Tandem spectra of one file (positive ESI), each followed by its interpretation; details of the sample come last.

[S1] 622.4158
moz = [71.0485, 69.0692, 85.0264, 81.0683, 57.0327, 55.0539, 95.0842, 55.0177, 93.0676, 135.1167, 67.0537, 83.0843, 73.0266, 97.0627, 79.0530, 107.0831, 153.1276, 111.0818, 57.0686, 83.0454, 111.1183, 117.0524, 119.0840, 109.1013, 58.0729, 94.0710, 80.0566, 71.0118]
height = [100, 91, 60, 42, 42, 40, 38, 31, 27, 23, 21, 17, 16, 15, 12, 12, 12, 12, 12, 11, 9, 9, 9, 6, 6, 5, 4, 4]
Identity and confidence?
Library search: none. Formula: undetermined. Fragments with one fitting formula: 135.1167 C10H15+, 109.1013 C8H13+, 83.0843 C6H11+, 73.0266 C3H5O2+, 69.0692 C5H9+, 57.0686 C4H9+, 57.0327 C3H5O+, 55.0539 C4H7+, 55.0177 C3H3O+. It comes off at 2.4 min.

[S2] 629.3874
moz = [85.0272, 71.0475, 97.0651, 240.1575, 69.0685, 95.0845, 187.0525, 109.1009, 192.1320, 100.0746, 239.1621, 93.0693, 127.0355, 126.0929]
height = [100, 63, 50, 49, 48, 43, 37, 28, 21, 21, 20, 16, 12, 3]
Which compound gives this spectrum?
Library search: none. Formula: undetermined. Fragments with one fitting formula: 109.1009 C8H13+, 69.0685 C5H9+. It comes off at 2.4 min.

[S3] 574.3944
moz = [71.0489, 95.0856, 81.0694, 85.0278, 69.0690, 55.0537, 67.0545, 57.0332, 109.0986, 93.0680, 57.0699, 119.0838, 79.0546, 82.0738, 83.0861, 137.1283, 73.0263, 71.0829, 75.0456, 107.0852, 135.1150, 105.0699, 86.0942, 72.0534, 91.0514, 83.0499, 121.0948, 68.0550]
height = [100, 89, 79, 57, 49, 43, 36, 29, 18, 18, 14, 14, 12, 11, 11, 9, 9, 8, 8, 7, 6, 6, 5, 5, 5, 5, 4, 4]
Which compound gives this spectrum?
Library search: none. Tentative formulas, best first: C30H56NO9+, score 0.45. Fragments with one fitting formula: 105.0699 C8H9+, 95.0856 C7H11+, 83.0861 C6H11+, 79.0546 C6H7+, 69.0690 C5H9+, 67.0545 C5H7+, 57.0699 C4H9+, 57.0332 C3H5O+, 55.0537 C4H7+. It comes off at 2.6 min.

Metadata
Species: Antarctic bacteria
MS platform: Agilent QTOF
Preparation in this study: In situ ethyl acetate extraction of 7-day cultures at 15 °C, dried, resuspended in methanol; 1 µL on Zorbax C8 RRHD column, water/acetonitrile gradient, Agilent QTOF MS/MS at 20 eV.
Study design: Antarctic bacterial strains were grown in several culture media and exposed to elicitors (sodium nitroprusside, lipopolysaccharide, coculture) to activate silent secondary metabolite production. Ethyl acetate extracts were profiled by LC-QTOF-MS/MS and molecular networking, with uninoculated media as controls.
Treatment: lipopolysaccharide (LPS)
Dataset: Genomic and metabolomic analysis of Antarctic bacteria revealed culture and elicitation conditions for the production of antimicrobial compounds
